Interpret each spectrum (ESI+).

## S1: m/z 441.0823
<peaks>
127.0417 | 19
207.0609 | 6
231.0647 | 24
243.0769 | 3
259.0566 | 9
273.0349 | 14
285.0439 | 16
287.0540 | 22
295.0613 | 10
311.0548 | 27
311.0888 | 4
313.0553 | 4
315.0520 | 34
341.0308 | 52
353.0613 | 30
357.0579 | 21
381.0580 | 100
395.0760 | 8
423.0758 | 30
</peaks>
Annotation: Best ion formula, uncertain: C22H17O10+. Estimated probability 0.70. Observed at 1.6 min.
Annotated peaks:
- 231.0647 C13H11O4+
- 287.0540 C15H11O6+
- 295.0613 C17H11O5+
- 311.0548 C17H11O6+
- 311.0888 C18H15O5+
- 315.0520 C16H11O7+
- 341.0308 C17H9O8+
- 353.0613 C19H13O7+ (loss of C3H4O3)
- 357.0579 C18H13O8+ (loss of C4H4O2)
- 381.0580 C20H13O8+ (loss of C2H4O2)
- 395.0760 C21H15O8+ (loss of CH2O2)

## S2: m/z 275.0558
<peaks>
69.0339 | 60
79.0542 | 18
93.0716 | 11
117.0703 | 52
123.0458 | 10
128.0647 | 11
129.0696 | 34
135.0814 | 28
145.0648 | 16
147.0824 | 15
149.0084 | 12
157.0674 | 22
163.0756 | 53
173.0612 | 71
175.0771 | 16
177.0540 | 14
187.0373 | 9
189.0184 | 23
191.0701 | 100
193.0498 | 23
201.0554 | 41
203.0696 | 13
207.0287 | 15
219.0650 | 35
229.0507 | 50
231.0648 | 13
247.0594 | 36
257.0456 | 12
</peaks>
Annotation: Likely metal adduct ion. Estimated probability 0.63. Observed at 1.6 min.

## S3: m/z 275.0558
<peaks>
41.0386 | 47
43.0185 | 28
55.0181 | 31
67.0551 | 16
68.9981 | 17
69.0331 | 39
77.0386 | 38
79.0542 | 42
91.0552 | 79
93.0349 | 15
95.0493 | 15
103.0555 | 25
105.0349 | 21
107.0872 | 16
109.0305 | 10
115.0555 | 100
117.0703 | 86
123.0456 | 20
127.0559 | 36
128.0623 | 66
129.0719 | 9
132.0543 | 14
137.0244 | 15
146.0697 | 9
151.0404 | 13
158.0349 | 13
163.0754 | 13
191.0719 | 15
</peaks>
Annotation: Best ion formula, uncertain: C14H11O6+. Estimated probability 0.74. Observed at 1.6 min.
Annotated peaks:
- 41.0386 C3H5+
- 43.0185 C2H3O+
- 55.0181 C3H3O+
- 68.9981 C3HO2+
- 69.0331 C4H5O+
- 77.0386 C6H5+
- 79.0542 C6H7+
- 91.0552 C7H7+
- 93.0349 C6H5O+
- 95.0493 C6H7O+
- 103.0555 C8H7+
- 105.0349 C7H5O+
- 115.0555 C9H7+
- 137.0244 C7H5O3+
- 151.0404 C8H7O3+
- 191.0719 C11H11O3+ (loss of C3O3)

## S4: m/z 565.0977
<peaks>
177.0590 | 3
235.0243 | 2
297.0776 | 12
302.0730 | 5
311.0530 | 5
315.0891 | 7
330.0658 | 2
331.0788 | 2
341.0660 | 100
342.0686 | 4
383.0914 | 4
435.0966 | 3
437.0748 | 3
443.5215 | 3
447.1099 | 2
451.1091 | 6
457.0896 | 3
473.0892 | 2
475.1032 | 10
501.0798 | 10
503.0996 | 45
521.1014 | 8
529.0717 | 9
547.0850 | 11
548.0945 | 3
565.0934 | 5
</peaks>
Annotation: Best ion formula, uncertain: C28H21O13+. Estimated probability 0.78. Observed at 1.6 min.
Structure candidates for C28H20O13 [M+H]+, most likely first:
- CC1=CC(=O)C2COc3c4c(c(O)c(C(=O)O)c3C2O1)OC1(C)Cc2oc3cc(O)cc(C(=O)O)c3c(=O)c2C4O1 (6%)
- Cc1c(C(=O)C2COc3cc(O)c(O)c(C(=O)O)c3C2=O)cc2c(=O)c3c(C(=O)O)cc(O)cc3oc2c1C(C)O (in silico) (4%)
- not listed (90%)
Annotated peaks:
- 311.0530 C17H11O6+
- 315.0891 C17H15O6+
- 341.0660 C18H13O7+
- 383.0914 C24H15O5+
- 475.1032 C26H19O9+ (loss of C2H2O4)
- 501.0798 C27H17O10+ (loss of CH2O2 + H2O)
- 503.0996 C27H19O10+ (loss of CH2O3)
- 521.1014 C27H21O11+ (loss of CO2)
- 529.0717 C28H17O11+ (loss of 2 H2O)
- 547.0850 C28H19O12+ (loss of H2O)
- 565.0934 precursor

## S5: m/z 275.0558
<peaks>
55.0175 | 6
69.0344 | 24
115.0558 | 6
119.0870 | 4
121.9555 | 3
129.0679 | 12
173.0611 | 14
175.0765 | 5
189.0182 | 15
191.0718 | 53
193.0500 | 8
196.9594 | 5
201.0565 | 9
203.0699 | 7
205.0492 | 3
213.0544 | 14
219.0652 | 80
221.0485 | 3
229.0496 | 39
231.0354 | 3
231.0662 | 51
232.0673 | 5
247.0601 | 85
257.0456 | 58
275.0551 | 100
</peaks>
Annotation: Ion C14H11O6+, likely [M+H]+ of C14H10O6; structure open. Estimated probability 0.71. Observed at 1.6 min.
Structure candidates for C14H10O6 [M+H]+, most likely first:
- 3,4,8,9-tetrahydroxy-1-methylbenzo[c]chromen-6-one, Cc1cc(O)c(O)c2oc(=O)c3cc(O)c(O)cc3c12 (6%)
- 3,4,9,10-tetrahydroxy-8-methylbenzo[c]chromen-6-one, Cc1cc2c(=O)oc3c(O)c(O)ccc3c2c(O)c1O (4%)
- 1,2,3-trihydroxy-6-methoxyxanthen-9-one, COc1ccc2c(=O)c3c(O)c(O)c(O)cc3oc2c1 (4%)
- not listed (86%)
Annotated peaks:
- 55.0175 C3H3O+
- 69.0344 C4H5O+
- 115.0558 C9H7+
- 129.0679 C10H9+
- 173.0611 C11H9O2+
- 175.0765 C11H11O2+ (loss of C3O4)
- 191.0718 C11H11O3+ (loss of C3O3)
- 193.0500 C10H9O4+ (loss of C4H2O2)
- 201.0565 C12H9O3+ (loss of C2H2O3)
- 203.0699 C12H11O3+ (loss of C2O3)
- 213.0544 C13H9O3+ (loss of CH2O3)
- 219.0652 C12H11O4+ (loss of C2O2)
- 229.0496 C13H9O4+ (loss of CH2O2)
- 231.0662 C13H11O4+ (loss of CO2)
- 247.0601 C13H11O5+ (loss of CO)
- 257.0456 C14H9O5+ (loss of H2O)
- 275.0551 precursor

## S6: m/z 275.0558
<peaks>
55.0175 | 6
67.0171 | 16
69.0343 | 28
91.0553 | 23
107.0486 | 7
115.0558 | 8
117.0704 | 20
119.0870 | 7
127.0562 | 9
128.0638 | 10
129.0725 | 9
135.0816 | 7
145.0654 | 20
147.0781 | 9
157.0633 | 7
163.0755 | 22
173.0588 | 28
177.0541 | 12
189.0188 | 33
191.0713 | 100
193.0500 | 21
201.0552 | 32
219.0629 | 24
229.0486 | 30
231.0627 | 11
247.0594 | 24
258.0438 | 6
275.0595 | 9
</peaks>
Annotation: Likely metal adduct ion. Estimated probability 0.63. Observed at 1.6 min.

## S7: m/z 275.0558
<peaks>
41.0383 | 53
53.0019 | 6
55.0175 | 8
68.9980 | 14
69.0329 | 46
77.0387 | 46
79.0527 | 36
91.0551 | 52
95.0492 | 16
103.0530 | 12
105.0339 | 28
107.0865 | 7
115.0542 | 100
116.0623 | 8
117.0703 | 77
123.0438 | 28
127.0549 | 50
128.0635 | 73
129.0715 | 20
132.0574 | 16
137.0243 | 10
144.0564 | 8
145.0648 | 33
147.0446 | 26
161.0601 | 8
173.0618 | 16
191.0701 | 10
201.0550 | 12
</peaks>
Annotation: Best ion formula, uncertain: C14H11O6+. Estimated probability 0.74. Observed at 1.6 min.
Annotated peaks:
- 41.0383 C3H5+
- 53.0019 C3HO+
- 55.0175 C3H3O+
- 68.9980 C3HO2+
- 69.0329 C4H5O+
- 77.0387 C6H5+
- 79.0527 C6H7+
- 91.0551 C7H7+
- 95.0492 C6H7O+
- 103.0530 C8H7+
- 105.0339 C7H5O+
- 115.0542 C9H7+
- 123.0438 C7H7O2+
- 127.0549 C10H7+
- 137.0243 C7H5O3+
- 145.0648 C10H9O+
- 147.0446 C9H7O2+
- 161.0601 C10H9O2+
- 191.0701 C11H11O3+ (loss of C3O3)
- 201.0550 C12H9O3+ (loss of C2H2O3)

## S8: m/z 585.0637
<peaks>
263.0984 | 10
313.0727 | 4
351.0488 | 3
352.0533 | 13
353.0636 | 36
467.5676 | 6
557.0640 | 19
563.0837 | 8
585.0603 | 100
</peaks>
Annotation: Losses from the precursor: CO to 557.0640. Candidate ion formulas, none certain: C23H22O16P+, score 0.15. Observed at 1.6 min.

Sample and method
Source: Penicillium phoeniceum
Mass spectrometer: 6545 Q-TOF LC/MS
Medium: CY90
Strain: CBS 249.31
Extract: diluted in acetonitrile
Genotype: wild type
Time: 11 days
Title: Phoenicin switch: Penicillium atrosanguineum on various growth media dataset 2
Tags: Penicillium, phoenicin
MassIVE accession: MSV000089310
